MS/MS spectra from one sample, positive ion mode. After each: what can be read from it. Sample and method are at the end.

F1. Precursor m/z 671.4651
95.0866 = 10 | 149.1336 = 9 | 155.0104 = 14 [C3H8O5P+] | 261.2227 = 18 | 262.2252 = 10 | 311.2974 = 18 | 313.2781 = 11 | 317.2482 = 15 [C21H33O2+] | 573.4853 = 100 [C37H65O4+ (H3PO4 lost)] | 574.4927 = 46 [C37H66O4+•] | 575.4991 = 14 | 576.5018 = 8 | 577.5157 = 11 | 669.4121 = 18
Result: Probably PA 34:3, C37H67O8P, as [M+H]+. Another ion of the same compound would help confirm this. Estimated probability 0.76. Retention 9.8 min.

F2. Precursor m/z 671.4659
95.0852 = 11 [C7H11+] | 121.1024 = 14 | 155.0105 = 15 [C3H8O5P+] | 239.2365 = 15 [C16H31O+] | 261.2223 = 20 | 283.2657 = 13 | 311.2925 = 13 | 312.2954 = 11 | 313.2711 = 14 | 317.2474 = 14 [C21H33O2+] | 573.4893 = 100 [C37H65O4+ (H3PO4 lost)] | 574.4911 = 39 | 575.5035 = 17 [C37H67O4+ (HO4P lost)] | 577.5153 = 15
Result: Tentative composition C37H68O8P+. The call may need more than this one scan. Estimated probability 0.61. Retention 9.8 min.

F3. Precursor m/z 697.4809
95.0856 = 8 [C7H11+] | 109.1020 = 6 | 123.1172 = 8 [C9H15+] | 155.0101 = 6 [C3H8O5P+] | 245.2246 = 5 | 263.2375 = 16 [C18H31O+] | 311.3002 = 5 | 337.2731 = 15 [C21H37O3+] | 574.4907 = 7 | 596.4765 = 7 | 597.4822 = 14 | 599.5026 = 100 [C39H67O4+ (H3PO4 lost)] | 600.5050 = 45 | 601.5092 = 12
Result: A weak lead: PA 36:4, C39H69O8P, [M+H]+. Estimated probability 0.52. Retention 9.8 min.

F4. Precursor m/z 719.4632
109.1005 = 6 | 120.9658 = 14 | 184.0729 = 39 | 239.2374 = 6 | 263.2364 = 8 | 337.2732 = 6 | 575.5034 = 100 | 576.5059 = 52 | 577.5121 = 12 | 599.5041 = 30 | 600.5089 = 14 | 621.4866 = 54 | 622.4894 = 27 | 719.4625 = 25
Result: Precursor loses H3PO4 to 621.4866. Small ions: 109.1005 C8H13+. Retention 9.8 min.

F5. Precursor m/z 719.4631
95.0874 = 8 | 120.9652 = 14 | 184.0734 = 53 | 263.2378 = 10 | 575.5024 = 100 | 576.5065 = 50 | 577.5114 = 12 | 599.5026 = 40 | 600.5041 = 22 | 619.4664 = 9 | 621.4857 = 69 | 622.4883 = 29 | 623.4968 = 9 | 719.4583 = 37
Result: Precursor loses H3PO4 to 621.4857. Retention 9.9 min.

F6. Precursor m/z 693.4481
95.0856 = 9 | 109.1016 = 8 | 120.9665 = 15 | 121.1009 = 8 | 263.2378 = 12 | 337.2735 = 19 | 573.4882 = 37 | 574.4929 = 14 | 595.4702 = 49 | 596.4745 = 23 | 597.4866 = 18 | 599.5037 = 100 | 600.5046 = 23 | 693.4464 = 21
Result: Tentative composition C37H67NaO8P+. Retention 9.9 min.

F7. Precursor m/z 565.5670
281.2954 = 20 [C18H37N2+] | 282.2797 = 100 [C18H36NO+] | 283.2814 = 16 | 299.3055 = 22 [C18H39N2O+] | 300.3084 = 6 | 309.3286 = 19 | 310.3101 = 87 [C20H40NO+] | 311.3144 = 17 | 312.3165 = 2 | 327.3357 = 21 [C20H43N2O+] | 328.3410 = 6 | 563.3162 = 2 | 563.3806 = 4 | 565.5629 = 9 [C36H73N2O2+ (precursor)]
Result: [M+H]+ of C36H72N2O2; a weak lead is N-[2-(hexadecanoylamino)ethyl]octadecanamide, CCCCCCCCCCCCCCCCCC(=O)NCCNC(=O)CCCCCCCCCCCCCCC or something close to it. Likely class: Fatty Acyls. Estimated probability 0.52. Retention 10.0 min.
Ranked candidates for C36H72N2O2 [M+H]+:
N-[2-(hexadecanoylamino)ethyl]octadecanamide, CCCCCCCCCCCCCCCCCC(=O)NCCNC(=O)CCCCCCCCCCCCCCC (0.43)
not listed (0.57)

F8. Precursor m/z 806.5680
86.0961 = 7 [C5H12N+] | 124.9995 = 3 | 146.9815 = 48 | 184.0733 = 100 [C5H15NO4P+] | 185.0765 = 5 | 605.5526 = 13 | 606.5486 = 4 | 621.4870 = 2 | 627.5324 = 28 [C41H71O4+] | 628.5350 = 8 | 751.5248 = 27 [C43H76O8P+ (C3H5N lost)] | 752.5288 = 7 | 804.5482 = 3 | 806.5718 = 7 [C46H81NO8P+ (precursor)]
Result: Probably PC 38:6, C46H80NO8P, as [M+H]+. Estimated probability 0.76. Retention 10.0 min.

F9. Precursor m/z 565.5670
264.2674 = 1 | 281.2960 = 15 [C18H37N2+] | 282.2796 = 95 [C18H36NO+] | 283.2825 = 20 | 284.2884 = 3 | 299.3053 = 18 [C18H39N2O+] | 300.3077 = 4 | 309.3261 = 18 [C20H41N2+] | 310.3112 = 100 [C20H40NO+] | 311.3139 = 22 | 327.3372 = 20 [C20H43N2O+] | 328.3395 = 5 | 563.3932 = 1 | 565.5664 = 8 [C36H73N2O2+ (precursor)]
Result: [M+H]+ of C36H72N2O2; a weak lead is N-[2-(hexadecanoylamino)ethyl]octadecanamide, CCCCCCCCCCCCCCCCCC(=O)NCCNC(=O)CCCCCCCCCCCCCCC or something close to it. Estimated probability 0.52. Retention 10.2 min.
Ranked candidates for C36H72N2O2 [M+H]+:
N-[2-(hexadecanoylamino)ethyl]octadecanamide, CCCCCCCCCCCCCCCCCC(=O)NCCNC(=O)CCCCCCCCCCCCCCC (0.43)
not listed (0.57)

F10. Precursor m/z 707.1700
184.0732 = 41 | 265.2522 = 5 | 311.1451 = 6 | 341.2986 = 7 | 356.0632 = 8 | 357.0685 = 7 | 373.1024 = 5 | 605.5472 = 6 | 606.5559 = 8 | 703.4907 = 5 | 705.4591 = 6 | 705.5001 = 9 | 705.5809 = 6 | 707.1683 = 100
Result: Reads as siloxane background ion. A better scan would help confirm this. Estimated probability 0.93. Retention 10.2 min.

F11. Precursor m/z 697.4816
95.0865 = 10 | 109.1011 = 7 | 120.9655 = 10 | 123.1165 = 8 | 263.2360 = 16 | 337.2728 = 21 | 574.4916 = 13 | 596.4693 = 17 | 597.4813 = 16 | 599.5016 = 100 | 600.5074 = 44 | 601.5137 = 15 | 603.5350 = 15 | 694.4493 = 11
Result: Composition C39H70O8P+; not identified further. A better scan would help confirm this. Retention 10.4 min.

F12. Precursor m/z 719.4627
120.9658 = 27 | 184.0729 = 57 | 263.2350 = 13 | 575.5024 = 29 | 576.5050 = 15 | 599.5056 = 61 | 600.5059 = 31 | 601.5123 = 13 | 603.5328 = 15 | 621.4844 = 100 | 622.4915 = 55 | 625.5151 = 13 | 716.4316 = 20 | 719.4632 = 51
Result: Precursor loses H3PO4 to 621.4844. Retention 10.5 min.

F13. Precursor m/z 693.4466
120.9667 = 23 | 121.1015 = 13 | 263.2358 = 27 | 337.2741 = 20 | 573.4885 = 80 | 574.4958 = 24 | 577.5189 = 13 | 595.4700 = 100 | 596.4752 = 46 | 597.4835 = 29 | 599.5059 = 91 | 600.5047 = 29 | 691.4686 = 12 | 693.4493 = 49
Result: C37H67NaO8P+; most likely C37H67O8P as [M+Na]+. No structure assigned. Retention 10.5 min.

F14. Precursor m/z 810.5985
95.0836 = 3 | 146.9817 = 35 [C2H5NaO4P+] | 147.9862 = 4 | 184.0732 = 100 | 206.0190 = 3 | 605.5496 = 21 | 606.5610 = 6 [C42H72NO+] | 607.5768 = 3 | 627.5333 = 21 | 628.5404 = 6 | 751.5224 = 16 [C41H77NaO8P+ (C3H9N lost)] | 752.5178 = 8 [C40H76NNaO8P+ (C4H10 lost)] | 808.5851 = 5 | 810.6020 = 38 [C44H86NNaO8P+ (precursor)]
Result: Composition C44H86NNaO8P+; not identified further. A better scan would help confirm this. Estimated probability 0.93. Retention 10.8 min.

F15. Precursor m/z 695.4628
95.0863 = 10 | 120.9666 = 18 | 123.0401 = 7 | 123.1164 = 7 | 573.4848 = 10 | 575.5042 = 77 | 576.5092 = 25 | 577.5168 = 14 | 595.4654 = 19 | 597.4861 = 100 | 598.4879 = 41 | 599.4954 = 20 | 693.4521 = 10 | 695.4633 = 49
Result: Composition C37H69NaO8P+; not identified further. A better scan would help confirm this. Retention 11.5 min.

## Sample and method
Source given for the study: food metagenome
MS platform: maXis
Extract: ethanol
Method: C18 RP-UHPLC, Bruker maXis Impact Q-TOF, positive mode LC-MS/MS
Material: food and beverage
Project: Global Foodomics dataset 3500
MassIVE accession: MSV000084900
